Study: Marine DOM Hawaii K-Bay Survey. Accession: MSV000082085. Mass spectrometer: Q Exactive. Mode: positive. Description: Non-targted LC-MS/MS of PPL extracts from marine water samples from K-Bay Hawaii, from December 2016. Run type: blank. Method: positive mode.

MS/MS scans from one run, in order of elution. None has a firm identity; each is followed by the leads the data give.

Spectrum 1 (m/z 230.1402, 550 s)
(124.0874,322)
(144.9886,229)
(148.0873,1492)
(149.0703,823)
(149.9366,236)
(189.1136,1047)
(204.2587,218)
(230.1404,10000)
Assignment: Best ion formula, uncertain: C12H16N5+.
Annotated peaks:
- m/z 124.0874 C6H10N3+
- m/z 148.0873 C8H10N3+
- m/z 149.0703 C6H7N5+•
- m/z 189.1136 C10H13N4+
- m/z 230.1404 C12H16N5+ precursor

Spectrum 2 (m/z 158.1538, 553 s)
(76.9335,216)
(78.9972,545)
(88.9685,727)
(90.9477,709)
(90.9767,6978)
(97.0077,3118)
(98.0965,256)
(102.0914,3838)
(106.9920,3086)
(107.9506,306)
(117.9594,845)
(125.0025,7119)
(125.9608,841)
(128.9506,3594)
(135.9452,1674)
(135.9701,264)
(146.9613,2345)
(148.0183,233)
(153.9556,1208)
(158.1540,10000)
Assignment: C9H20NO+; most likely C9H19NO as [M+H]+. No structure assigned. Some main peaks are unassigned, so the spectrum may be mixed.

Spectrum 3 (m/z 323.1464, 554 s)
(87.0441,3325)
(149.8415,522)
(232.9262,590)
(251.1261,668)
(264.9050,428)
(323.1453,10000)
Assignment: C15H24NaO6+; most likely C15H24O6 as [M+Na]+. No structure assigned.
Annotated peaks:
- m/z 87.0441 C4H7O2+
- m/z 251.1261 C12H20NaO4+
- m/z 323.1453 C15H24NaO6+ precursor

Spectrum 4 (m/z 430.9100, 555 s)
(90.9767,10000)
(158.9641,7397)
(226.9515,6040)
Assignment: Reads as inorganic or metal-containing ion.

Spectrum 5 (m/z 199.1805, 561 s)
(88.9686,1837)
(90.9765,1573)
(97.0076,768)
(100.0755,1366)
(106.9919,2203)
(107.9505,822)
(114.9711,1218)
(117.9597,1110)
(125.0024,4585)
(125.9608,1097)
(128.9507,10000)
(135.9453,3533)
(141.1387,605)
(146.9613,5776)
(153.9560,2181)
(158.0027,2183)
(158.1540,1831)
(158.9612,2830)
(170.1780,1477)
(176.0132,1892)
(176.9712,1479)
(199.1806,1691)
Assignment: Best ion formula, uncertain: C11H23N2O+. This ion alone may not settle the call. Some main peaks are unassigned, so the spectrum may be mixed.

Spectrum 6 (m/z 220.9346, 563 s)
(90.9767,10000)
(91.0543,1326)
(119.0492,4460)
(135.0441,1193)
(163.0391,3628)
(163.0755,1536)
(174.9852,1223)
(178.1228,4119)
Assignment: Reads as inorganic or metal-containing ion. A better scan would help confirm this.

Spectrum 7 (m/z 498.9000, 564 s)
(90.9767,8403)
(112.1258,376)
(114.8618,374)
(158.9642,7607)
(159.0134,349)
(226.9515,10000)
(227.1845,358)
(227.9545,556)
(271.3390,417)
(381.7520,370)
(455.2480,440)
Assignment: Reads as salt cluster ion (C7H3O10F6Na6+).

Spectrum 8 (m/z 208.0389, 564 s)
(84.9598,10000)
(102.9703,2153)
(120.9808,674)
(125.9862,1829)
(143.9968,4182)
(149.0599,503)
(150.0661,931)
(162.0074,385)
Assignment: Reads as calcium adduct ion (CaC7H10N3O2+).

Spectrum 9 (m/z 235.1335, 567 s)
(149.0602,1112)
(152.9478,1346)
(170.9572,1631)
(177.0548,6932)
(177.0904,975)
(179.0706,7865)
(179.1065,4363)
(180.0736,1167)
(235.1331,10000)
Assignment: C14H19O3+; most likely C14H18O3 as [M+H]+. No structure assigned.
Annotated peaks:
- m/z 149.0602 C9H9O2+
- m/z 177.0548 C10H9O3+
- m/z 177.0904 C11H13O2+
- m/z 179.0706 C10H11O3+
- m/z 179.1065 C11H15O2+
- m/z 235.1331 C14H19O3+ precursor

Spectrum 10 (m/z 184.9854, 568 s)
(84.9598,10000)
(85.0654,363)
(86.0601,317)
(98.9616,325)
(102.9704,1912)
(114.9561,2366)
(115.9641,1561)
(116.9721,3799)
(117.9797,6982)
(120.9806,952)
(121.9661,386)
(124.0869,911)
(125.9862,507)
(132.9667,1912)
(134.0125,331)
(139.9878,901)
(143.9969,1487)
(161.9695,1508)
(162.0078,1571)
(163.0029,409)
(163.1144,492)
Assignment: Reads as inorganic or metal-containing ion.

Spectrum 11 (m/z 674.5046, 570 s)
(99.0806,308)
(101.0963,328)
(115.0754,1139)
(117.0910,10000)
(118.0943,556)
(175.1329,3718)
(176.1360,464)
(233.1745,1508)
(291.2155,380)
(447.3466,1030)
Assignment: [M+NH4]+ of C33H68O12, probably PPG (11), CC(O)COC(C)COC(C)COC(C)COC(C)COC(C)COC(C)COC(C)COC(C)COC(C)COC(C)CO. Class: Organooxygen compounds.
Annotated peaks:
- m/z 115.0754 C6H11O2+
- m/z 117.0910 C6H13O2+
- m/z 175.1329 C9H19O3+
- m/z 233.1745 C12H25O4+
Structure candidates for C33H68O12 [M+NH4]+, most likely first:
- 71% PPG (11), CC(O)COC(C)COC(C)COC(C)COC(C)COC(C)COC(C)COC(C)COC(C)COC(C)COC(C)CO
- 29% other

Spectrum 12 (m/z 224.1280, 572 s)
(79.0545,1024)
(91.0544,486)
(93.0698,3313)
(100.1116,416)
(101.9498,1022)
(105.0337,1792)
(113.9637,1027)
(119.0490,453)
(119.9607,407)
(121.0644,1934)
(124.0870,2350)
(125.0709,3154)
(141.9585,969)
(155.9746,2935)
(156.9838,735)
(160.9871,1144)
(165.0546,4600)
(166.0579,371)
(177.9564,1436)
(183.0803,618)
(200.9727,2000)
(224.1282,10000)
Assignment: The ion is C12H18NO3+.

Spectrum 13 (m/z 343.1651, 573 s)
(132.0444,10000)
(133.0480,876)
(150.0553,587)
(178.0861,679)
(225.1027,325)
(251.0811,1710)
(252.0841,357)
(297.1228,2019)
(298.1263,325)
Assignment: Tentatively CCOC(=O)Nc1ccccc1Cc1ccccc1NC(=O)OCC or a related isomer (C19H22N2O4, [M+H]+). Class: Benzene and substituted derivatives.
Annotated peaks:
- m/z 132.0444 C8H6NO+
- m/z 150.0553 C8H8NO2+
- m/z 178.0861 C10H12NO2+
- m/z 297.1228 C17H17N2O3+
Structure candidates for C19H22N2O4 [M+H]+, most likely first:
- 32% CCOC(=O)Nc1ccccc1Cc1ccccc1NC(=O)OCC
- 26% CCOC(=O)Nc1ccc(Cc2ccc(NC(=O)OCC)cc2)cc1
- 6% CCOC(=O)Nc1ccc(Cc2ccccc2NC(=O)OCC)cc1
- 36% other

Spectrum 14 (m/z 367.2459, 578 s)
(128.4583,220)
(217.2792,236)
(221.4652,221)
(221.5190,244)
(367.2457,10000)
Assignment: Best ion formula, uncertain: C19H36NaO5+. This ion alone may not settle the call.

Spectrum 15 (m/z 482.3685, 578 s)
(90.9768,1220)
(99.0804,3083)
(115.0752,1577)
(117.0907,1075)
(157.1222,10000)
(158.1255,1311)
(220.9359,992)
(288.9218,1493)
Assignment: C24H52NO8+; most likely C24H48O8 as [M+NH4]+. No structure assigned. Class: Organooxygen compounds.
Annotated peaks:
- m/z 99.0804 C6H11O+
- m/z 115.0752 C6H11O2+
- m/z 117.0907 C6H13O2+
- m/z 157.1222 C9H17O2+
Structure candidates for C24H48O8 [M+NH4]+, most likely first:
- 18% C=CCOCC(C)OCC(C)OCC(C)OCC(C)OCC(C)OCC(C)OCC(C)O (in silico)
- 3% C=CCOC(C)COC(C)COC(C)COC(C)COC(C)COC(C)COC(C)CO (in silico)
- 79% other

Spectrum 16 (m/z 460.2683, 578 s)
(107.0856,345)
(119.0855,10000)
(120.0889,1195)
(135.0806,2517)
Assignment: No formula scored well. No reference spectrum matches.

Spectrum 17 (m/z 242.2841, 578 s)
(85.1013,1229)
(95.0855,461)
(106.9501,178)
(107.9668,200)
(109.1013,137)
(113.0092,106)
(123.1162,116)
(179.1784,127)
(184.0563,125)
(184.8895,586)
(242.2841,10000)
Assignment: The ion is C16H36N+.

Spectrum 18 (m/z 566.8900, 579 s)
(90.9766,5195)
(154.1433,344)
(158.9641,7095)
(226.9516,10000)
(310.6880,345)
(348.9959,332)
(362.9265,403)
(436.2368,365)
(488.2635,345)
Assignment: Reads as inorganic or metal-containing ion.

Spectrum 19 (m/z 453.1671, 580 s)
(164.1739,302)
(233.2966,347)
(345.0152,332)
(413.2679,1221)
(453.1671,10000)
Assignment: Best ion formula, uncertain: C24H30KO6+.

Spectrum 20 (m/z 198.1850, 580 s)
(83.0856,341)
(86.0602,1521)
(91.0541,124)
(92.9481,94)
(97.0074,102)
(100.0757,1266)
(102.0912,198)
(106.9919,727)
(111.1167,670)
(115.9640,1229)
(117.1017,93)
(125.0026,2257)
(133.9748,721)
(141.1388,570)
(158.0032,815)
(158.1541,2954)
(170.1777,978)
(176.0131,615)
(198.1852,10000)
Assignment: C12H24NO+; most likely C12H23NO as [M+H]+. No structure assigned.

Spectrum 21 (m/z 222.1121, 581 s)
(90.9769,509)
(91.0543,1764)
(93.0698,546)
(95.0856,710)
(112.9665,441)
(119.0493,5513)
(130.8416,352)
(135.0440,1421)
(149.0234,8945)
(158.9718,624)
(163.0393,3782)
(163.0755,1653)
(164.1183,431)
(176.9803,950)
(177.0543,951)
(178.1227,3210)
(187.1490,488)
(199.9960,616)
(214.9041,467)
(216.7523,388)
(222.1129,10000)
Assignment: Best ion formula, uncertain: C12H16NO3+.
Annotated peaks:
- m/z 91.0543 C7H7+
- m/z 93.0698 C7H9+
- m/z 95.0856 C7H11+
- m/z 119.0493 C8H7O+
- m/z 135.0440 C8H7O2+
- m/z 149.0234 C8H5O3+
- m/z 163.0393 C9H7O3+
- m/z 163.0755 C10H11O2+
- m/z 177.0543 C10H9O3+
- m/z 178.1227 C11H16NO+
- m/z 222.1129 C12H16NO3+ precursor

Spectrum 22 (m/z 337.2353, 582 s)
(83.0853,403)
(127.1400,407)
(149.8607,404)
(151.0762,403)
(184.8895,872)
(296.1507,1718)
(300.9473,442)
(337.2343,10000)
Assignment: Best ion formula, uncertain: C18H34NaO4+. A better scan would help confirm this.
